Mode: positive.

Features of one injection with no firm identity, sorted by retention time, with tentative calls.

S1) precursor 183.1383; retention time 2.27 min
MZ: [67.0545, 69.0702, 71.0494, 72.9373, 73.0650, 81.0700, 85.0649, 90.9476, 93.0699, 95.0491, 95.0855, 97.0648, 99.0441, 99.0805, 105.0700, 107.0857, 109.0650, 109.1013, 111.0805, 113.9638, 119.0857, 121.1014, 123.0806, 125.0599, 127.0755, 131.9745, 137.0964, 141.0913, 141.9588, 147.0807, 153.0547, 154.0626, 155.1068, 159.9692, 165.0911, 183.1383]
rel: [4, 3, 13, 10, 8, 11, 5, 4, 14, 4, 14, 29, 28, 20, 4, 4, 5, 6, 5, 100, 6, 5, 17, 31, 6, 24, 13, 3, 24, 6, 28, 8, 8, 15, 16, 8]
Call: Composition C11H19O2+; not identified further. A better scan would help confirm this. Much of the strong signal is not assigned to this ion.

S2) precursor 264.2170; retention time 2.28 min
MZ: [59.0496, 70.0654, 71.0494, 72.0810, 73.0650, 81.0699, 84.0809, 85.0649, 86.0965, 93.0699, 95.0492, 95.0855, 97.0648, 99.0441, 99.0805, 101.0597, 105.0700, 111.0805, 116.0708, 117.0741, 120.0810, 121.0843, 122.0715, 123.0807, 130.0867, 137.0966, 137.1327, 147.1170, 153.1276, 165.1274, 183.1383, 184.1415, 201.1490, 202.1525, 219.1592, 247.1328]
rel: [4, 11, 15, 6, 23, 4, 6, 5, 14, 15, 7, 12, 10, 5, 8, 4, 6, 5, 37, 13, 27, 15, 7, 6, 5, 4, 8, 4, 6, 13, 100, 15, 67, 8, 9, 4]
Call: Ion formula probably C13H30NO4+.
Peak formulas, by exact mass: 219.1592 = C11H23O4+ (C2H7N lost); 201.1490 = C11H21O3+ (C2H9NO lost); 183.1383 = C11H19O2+ (C2H11NO2 lost); 165.1274 = C11H17O+ (C2H13NO3 lost); 153.1276 = C10H17O+ (C3H13NO3 lost); 147.1170 = C11H15+ (C2H15NO4 lost); 137.1327 = C10H17+ (C3H13NO4 lost); 137.0966 = C9H13O+ (C4H17NO3 lost); 123.0807 = C8H11O+ (C5H19NO3 lost); 111.0805 = C7H11O+ (C6H19NO3 lost); 105.0700 = C8H9+ (C5H21NO4 lost); 101.0597 = C5H9O2+ (C8H21NO2 lost); 99.0805 = C6H11O+ (C7H19NO3 lost); 99.0441 = C5H7O2+ (C8H23NO2 lost); 97.0648 = C6H9O+ (C7H21NO3 lost); 95.0855 = C7H11+ (C6H19NO4 lost); 95.0492 = C6H7O+ (C7H23NO3 lost); 93.0699 = C7H9+ (C6H21NO4 lost); 85.0649 = C5H9O+ (C8H21NO3 lost); 81.0699 = C6H9+ (C7H21NO4 lost); 73.0650 = C4H9O+ (C9H21NO3 lost); 71.0494 = C4H7O+ (C9H23NO3 lost); 59.0496 = C3H7O+

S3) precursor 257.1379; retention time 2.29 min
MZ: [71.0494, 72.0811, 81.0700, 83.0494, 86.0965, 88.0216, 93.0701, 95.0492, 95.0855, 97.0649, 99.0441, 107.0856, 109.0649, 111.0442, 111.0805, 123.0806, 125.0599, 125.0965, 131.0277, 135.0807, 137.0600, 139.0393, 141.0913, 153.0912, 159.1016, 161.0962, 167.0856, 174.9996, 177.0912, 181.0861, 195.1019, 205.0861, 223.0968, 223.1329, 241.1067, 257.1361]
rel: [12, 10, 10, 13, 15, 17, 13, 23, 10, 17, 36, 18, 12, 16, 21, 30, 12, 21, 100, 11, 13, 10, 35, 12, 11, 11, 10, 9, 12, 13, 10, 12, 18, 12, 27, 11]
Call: Precursor loses C5H8O4 to 125.0965, C6H10O4 to 111.0805. By mass alone: 159.1016 C8H15O3+, 141.0913 C8H13O2+, 139.0393 C7H7O3+, 135.0807 C9H11O+, 125.0965 C8H13O+, 125.0599 C7H9O2+, 123.0806 C8H11O+, 111.0805 C7H11O+, 111.0442 C6H7O2+, 109.0649 C7H9O+, 107.0856 C8H11+, 99.0441 C5H7O2+, 97.0649 C6H9O+, 95.0855 C7H11+, 95.0492 C6H7O+, 93.0701 C7H9+, 86.0965 C5H12N+, 83.0494 C5H7O+, 81.0700 C6H9+, 72.0811 C4H10N+, 71.0494 C4H7O+.

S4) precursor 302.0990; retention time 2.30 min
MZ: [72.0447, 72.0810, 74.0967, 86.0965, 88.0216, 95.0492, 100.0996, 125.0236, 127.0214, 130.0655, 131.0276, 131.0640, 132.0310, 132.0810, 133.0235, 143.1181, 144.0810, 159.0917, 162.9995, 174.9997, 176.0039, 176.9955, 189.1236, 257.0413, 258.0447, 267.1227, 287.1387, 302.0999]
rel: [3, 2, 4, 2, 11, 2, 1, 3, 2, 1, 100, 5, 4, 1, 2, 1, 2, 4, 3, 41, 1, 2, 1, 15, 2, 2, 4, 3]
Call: Ion C12H20N3O2S2+, likely [M+H]+ of C12H19N3O2S2; structure open.
Peak formulas, by exact mass: 302.0999 = precursor; 257.0413 = C10H13N2O2S2+ (C2H7N lost); 174.9997 = C5H7N2OS2+ (C7H13NO lost); 159.0917 = C10H11N2+ (C2H9NO2S2 lost); 131.0640 = C5H11N2S+ (C7H9NO2S lost); 131.0276 = C4H7N2OS+ (C8H13NOS lost); 88.0216 = C3H6NS+

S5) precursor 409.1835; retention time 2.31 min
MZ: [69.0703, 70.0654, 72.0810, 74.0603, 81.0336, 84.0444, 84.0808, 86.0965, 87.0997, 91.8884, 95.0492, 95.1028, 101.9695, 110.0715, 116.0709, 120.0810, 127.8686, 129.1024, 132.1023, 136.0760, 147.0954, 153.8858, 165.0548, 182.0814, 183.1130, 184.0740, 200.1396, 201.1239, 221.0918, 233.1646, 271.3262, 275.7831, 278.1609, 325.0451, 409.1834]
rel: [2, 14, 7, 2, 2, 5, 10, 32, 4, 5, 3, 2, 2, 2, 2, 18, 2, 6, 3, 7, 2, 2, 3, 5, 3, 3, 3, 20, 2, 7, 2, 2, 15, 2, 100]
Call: By mass alone: 136.0760 C8H10NO+, 132.1023 C6H14NO2+, 129.1024 C6H13N2O+, 120.0810 C8H10N+, 116.0709 C5H10NO2+, 110.0715 C5H8N3+, 95.0492 C6H7O+, 86.0965 C5H12N+, 84.0808 C5H10N+, 84.0444 C4H6NO+, 81.0336 C5H5O+, 74.0603 C3H8NO+, 72.0810 C4H10N+, 70.0654 C4H8N+, 69.0703 C5H9+. Candidate ion formulas, none certain: C17H25N6O6+ (93% of fragment height).

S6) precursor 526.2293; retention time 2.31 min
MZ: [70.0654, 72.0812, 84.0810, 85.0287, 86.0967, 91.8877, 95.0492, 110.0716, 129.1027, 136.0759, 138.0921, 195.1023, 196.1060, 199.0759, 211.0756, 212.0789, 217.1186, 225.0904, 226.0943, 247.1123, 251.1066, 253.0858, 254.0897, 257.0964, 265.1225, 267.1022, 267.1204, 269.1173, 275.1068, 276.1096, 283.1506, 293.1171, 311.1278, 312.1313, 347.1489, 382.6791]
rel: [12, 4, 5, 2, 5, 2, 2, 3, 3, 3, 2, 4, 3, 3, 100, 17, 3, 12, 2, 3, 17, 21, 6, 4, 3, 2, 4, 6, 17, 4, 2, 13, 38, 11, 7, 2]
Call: Ion C25H36NO11+, likely [M+NH4]+ of C25H32O11; structure open.
Peak formulas, by exact mass: 347.1489 = C19H23O6+ (C6H13NO5 lost); 275.1068 = C19H15O2+; 269.1173 = C17H17O3+; 253.0858 = C16H13O3+; 251.1066 = C17H15O2+; 225.0904 = C15H13O2+; 211.0756 = C14H11O2+; 195.1023 = C11H15O3+

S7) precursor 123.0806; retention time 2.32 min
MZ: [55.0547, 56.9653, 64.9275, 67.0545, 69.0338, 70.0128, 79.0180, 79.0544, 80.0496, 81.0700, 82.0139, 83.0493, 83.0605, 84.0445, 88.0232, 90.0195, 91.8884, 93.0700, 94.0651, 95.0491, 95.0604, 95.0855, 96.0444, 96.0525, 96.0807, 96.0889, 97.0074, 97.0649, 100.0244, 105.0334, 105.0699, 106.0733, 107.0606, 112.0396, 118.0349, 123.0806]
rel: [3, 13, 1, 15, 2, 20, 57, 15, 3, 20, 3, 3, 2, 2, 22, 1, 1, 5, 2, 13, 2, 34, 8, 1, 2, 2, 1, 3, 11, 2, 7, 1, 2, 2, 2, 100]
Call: Ion C8H11O+, likely [M+H]+ of C8H10O; structure open.
Peak formulas, by exact mass: 123.0806 = precursor; 105.0699 = C8H9+ (H2O lost); 97.0649 = C6H9O+ (C2H2 lost); 95.0855 = C7H11+ (CO lost); 95.0491 = C6H7O+ (C2H4 lost); 93.0700 = C7H9+ (CH2O lost); 83.0493 = C5H7O+ (C3H4 lost); 81.0700 = C6H9+ (C2H2O lost); 79.0544 = C6H7+ (C2H4O lost); 79.0180 = C5H3O+ (C3H8 lost); 67.0545 = C5H7+ (C3H4O lost); 55.0547 = C4H7+ (C4H4O lost)

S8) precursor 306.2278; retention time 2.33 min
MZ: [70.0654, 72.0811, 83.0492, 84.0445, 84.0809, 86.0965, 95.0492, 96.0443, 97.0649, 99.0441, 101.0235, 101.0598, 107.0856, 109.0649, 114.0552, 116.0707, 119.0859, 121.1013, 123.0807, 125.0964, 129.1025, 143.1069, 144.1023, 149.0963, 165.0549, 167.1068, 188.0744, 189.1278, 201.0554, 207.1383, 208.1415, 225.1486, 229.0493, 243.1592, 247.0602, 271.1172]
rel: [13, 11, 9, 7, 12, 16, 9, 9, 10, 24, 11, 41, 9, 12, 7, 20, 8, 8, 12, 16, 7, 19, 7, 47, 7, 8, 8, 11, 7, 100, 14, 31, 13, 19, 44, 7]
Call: Ion formula probably C15H32NO5+.
Peak formulas, by exact mass: 243.1592 = C13H23O4+ (C2H9NO lost); 225.1486 = C13H21O3+ (C2H11NO2 lost); 207.1383 = C13H19O2+ (C2H13NO3 lost); 189.1278 = C13H17O+ (C2H15NO4 lost); 167.1068 = C10H15O2+ (C5H17NO3 lost); 149.0963 = C10H13O+ (C5H19NO4 lost); 143.1069 = C8H15O2+ (C7H17NO3 lost); 125.0964 = C8H13O+ (C7H19NO4 lost); 123.0807 = C8H11O+ (C7H21NO4 lost); 121.1013 = C9H13+ (C6H19NO5 lost); 119.0859 = C9H11+ (C6H21NO5 lost); 109.0649 = C7H9O+ (C8H23NO4 lost); 107.0856 = C8H11+ (C7H21NO5 lost); 101.0598 = C5H9O2+; 101.0235 = C4H5O3+; 99.0441 = C5H7O2+; 97.0649 = C6H9O+; 95.0492 = C6H7O+; 83.0492 = C5H7O+
